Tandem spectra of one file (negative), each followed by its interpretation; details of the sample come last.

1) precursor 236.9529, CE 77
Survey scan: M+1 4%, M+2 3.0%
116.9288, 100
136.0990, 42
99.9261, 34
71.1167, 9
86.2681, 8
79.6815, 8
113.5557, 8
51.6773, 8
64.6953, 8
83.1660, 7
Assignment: Reads as inorganic or metal-containing ion. This scan alone may not settle the call. Estimated probability 0.78. Observed at 864 s.

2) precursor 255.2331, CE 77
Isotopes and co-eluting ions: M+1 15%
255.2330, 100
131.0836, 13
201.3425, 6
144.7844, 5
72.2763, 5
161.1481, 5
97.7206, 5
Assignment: Composition C16H31O2-; not identified further. This scan alone may not settle the call. Observed at 864 s.

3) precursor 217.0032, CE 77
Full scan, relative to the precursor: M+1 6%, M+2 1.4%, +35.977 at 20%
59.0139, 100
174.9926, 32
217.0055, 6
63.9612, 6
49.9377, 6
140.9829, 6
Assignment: Neutral losses: C2H2O to 174.9926. Formula: undetermined. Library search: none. Observed at 865 s.

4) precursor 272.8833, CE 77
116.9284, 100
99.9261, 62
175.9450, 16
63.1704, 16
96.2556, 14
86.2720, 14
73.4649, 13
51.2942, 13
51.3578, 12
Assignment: Reads as inorganic or metal-containing ion. This scan alone may not settle the call. Estimated probability 0.78. Observed at 865 s.

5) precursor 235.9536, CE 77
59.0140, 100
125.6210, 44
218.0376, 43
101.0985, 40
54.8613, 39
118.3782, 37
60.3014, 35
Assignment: Reads as inorganic or metal-containing ion. This scan alone may not settle the call. Estimated probability 0.78. Observed at 865 s.

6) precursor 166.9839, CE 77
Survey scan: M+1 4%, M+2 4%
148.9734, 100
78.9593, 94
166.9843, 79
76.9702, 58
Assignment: Composition C4H7O3S2-; not identified further. This scan alone may not settle the call. Estimated probability 0.94. Observed at 866 s.
Ranked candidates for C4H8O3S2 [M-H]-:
- 2,3-bis(sulfanyl)oxolane-2,4-diol, OC1COC(O)(S)C1S, p=0.06
- CSS(=O)(=O)C=CCO (in silico), p=0.06
- none of these, p=0.88
Assigned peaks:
- m/z 76.9702 CHO2S- (C3H6OS lost)
- m/z 148.9734 C4H5O2S2- (H2O lost)
- m/z 166.9843 C4H7O3S2- precursor

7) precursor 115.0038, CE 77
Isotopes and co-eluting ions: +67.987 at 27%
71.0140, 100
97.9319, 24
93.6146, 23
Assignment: Ion C4H3O4-, likely [M-H]- of C4H4O4; structure open. Estimated probability 0.98. Observed at 866 s.
Ranked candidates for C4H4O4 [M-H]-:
- Fumaric acid, O=C(O)C=CC(=O)O, p=0.40
- none of these, p=0.60
Assigned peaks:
- m/z 71.0140 C3H3O2- (CO2 lost)

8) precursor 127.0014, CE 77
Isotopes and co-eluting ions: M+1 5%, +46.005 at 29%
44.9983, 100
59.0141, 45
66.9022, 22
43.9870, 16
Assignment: Likely salt cluster ion: C3H4O4Na-. Estimated probability 0.97. Observed at 866 s.

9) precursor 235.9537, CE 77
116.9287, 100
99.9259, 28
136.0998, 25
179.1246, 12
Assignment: Reads as inorganic or metal-containing ion. Estimated probability 0.80. Observed at 867 s.

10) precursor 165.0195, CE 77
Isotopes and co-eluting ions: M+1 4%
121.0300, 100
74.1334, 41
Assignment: Ion C8H5O4-, likely [M-H]- of C8H6O4; structure open. This scan alone may not settle the call. Estimated probability 0.86. Observed at 867 s.
Assigned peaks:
- m/z 121.0300 C7H5O2- (CO2 lost)

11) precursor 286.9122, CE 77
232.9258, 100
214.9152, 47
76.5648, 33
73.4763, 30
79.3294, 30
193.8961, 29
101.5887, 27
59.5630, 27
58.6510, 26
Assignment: Reads as inorganic or metal-containing ion. This scan alone may not settle the call. Estimated probability 0.78. Observed at 867 s.

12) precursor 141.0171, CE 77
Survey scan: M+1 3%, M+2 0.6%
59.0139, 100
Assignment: Best ion formula, uncertain: C4H6NaO4-. Another ion of the same compound would help confirm this. Estimated probability 0.76. Observed at 868 s.
Assigned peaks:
- m/z 59.0139 C2H3O2- (C2H3NaO2 lost)

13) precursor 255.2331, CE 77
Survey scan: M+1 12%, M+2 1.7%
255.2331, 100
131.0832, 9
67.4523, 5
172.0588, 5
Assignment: Composition C16H31O2-; not identified further. This scan alone may not settle the call. Observed at 868 s.

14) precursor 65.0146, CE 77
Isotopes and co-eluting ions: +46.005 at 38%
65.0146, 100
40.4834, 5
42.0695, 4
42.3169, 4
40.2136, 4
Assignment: Composition C3HN2-; not identified further. This scan alone may not settle the call. Observed at 868 s.

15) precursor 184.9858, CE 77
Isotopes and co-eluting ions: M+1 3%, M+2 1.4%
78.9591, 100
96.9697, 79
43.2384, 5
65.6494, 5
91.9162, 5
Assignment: [M-H]- of C3H7O7P; a weak lead is 3-phosphoglyceric acid, O=C(O)C(O)COP(=O)(O)O or something close to it. Estimated probability 0.52. Observed at 869 s.
Ranked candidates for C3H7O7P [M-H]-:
- 3-phosphoglyceric acid, O=C(O)C(O)COP(=O)(O)O, p=0.48
- 2-phosphoglyceric acid, O=C(O)C(CO)OP(=O)(O)O, p=0.27
- (3-hydroperoxy-2-oxopropyl) dihydrogen phosphate, O=C(COO)COP(=O)(O)O, p=0.04
- none of these, p=0.21
Assigned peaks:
- m/z 78.9591 O3P-
- m/z 96.9697 H2O4P- (C3H4O3 lost)

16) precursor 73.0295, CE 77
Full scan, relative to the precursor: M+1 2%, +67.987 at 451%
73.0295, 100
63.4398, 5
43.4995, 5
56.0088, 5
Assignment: Best ion formula, uncertain: C3H5O2-. This scan alone may not settle the call. Observed at 869 s.

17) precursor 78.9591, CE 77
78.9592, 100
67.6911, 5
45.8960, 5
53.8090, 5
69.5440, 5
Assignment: Composition O3P-; not identified further. May be an in-source fragment. Observed at 869 s.

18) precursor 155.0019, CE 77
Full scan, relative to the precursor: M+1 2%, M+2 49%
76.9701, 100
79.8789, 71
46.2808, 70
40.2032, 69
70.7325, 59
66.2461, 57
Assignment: Composition C3H7O5S-; not identified further. This scan alone may not settle the call. Observed at 870 s.

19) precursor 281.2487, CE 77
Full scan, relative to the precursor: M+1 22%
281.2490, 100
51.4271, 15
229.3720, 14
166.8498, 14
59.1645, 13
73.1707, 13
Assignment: Composition C18H33O2-; not identified further. This scan alone may not settle the call. Observed at 870 s.

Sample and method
Organism or sample type: Escherichia coli
Acquired on: Thermo Orbitrap Exploris 240
Strain: clinical isolate
Time: 0 h
Material: bacterial cell pellet
Dose: 4x MIC
Data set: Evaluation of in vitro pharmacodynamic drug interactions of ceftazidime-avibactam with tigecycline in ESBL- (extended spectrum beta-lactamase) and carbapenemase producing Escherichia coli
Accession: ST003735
